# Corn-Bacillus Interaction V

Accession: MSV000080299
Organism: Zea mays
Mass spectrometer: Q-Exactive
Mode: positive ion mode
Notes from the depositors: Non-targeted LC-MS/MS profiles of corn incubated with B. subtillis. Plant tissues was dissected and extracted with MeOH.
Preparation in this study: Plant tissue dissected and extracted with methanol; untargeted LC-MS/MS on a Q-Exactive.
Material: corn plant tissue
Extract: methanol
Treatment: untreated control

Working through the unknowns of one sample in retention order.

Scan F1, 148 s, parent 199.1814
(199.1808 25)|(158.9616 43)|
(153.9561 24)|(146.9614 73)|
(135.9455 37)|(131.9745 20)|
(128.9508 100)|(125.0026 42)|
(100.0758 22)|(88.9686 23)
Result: Tentative composition C11H23N2O+. This spectrum alone may not be enough to confirm it. Some main peaks are unassigned, so the spectrum may be mixed.

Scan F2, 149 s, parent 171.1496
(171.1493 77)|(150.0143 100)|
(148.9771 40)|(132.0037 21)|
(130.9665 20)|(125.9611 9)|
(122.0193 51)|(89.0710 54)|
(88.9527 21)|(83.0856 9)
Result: Tentative composition C9H19N2O+. Another ion of the same compound would help confirm this. Some main peaks are unassigned, so the spectrum may be mixed.

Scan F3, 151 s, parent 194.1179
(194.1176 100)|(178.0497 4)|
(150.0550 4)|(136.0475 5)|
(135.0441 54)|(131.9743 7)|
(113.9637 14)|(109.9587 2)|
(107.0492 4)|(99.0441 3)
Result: Tentative composition C11H16NO2+. Estimated probability 0.79.
Peak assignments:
- 194.1176 = precursor
- 150.0550 = C8H8NO2+
- 135.0441 = C8H7O2+
- 107.0492 = C7H7O+
- 99.0441 = C5H7O2+

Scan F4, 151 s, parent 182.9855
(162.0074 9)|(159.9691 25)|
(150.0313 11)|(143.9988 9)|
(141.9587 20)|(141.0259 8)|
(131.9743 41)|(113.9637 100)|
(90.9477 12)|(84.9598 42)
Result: Likely inorganic or metal-containing ion. Estimated probability 0.80.

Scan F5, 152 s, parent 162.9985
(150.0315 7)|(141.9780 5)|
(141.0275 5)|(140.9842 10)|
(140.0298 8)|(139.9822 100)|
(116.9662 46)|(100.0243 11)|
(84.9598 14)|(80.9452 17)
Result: Likely inorganic or metal-containing ion. Estimated probability 0.80.

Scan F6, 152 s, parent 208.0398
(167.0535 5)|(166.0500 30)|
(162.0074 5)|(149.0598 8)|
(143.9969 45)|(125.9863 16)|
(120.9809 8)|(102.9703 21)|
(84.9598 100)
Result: Probably not a sample metabolite as such: calcium adduct ion, CaC7H10N3O2+. A better scan would help confirm this. Estimated probability 0.79.

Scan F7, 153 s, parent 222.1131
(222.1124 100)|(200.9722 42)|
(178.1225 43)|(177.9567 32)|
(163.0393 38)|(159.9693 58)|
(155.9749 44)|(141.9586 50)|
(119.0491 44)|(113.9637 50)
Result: The ion is C12H16NO3+. A better scan would help confirm this. Some main peaks are unassigned, so the spectrum may be mixed.

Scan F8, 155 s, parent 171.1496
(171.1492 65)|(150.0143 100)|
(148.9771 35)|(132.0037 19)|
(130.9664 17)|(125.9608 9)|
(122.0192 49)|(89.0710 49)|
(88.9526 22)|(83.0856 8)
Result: Tentative composition C9H19N2O+. This spectrum alone may not be enough to confirm it. Some main peaks are unassigned, so the spectrum may be mixed.

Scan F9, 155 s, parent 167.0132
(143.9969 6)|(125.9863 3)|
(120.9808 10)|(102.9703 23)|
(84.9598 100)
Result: Likely inorganic or metal-containing ion. Estimated probability 0.80.

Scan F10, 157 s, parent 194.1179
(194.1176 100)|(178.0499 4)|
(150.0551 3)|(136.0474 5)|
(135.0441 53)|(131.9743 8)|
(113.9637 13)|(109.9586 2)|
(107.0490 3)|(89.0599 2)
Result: Tentative composition C11H16NO2+. Estimated probability 0.79.
Peak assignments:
- 194.1176 = precursor
- 150.0551 = C8H8NO2+
- 135.0441 = C8H7O2+
- 107.0490 = C7H7O+

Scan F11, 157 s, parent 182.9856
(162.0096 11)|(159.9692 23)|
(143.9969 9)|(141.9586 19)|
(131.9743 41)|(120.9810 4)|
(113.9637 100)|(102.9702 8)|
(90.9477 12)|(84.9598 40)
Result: Likely inorganic or metal-containing ion. Estimated probability 0.80.

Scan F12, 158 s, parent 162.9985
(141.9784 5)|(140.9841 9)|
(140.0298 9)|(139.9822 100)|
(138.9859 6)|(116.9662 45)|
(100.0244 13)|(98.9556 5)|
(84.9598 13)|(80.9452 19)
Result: Likely inorganic or metal-containing ion. Estimated probability 0.80.

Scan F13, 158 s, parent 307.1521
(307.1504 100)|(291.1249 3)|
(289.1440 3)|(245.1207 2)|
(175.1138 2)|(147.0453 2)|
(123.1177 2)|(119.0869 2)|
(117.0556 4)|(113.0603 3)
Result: Tentative composition C15H24NaO5+. A better scan would help confirm this.

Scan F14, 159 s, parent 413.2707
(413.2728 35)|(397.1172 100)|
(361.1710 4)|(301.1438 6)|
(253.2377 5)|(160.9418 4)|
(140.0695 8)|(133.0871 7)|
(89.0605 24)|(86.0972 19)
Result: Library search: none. Formula: undetermined. Small ions: 89.0605 C4H9O2+, 86.0972 C5H12N+.

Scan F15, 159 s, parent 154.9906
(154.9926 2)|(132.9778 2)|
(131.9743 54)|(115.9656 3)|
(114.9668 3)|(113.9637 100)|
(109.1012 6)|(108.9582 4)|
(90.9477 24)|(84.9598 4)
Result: Likely inorganic or metal-containing ion. Estimated probability 0.80.
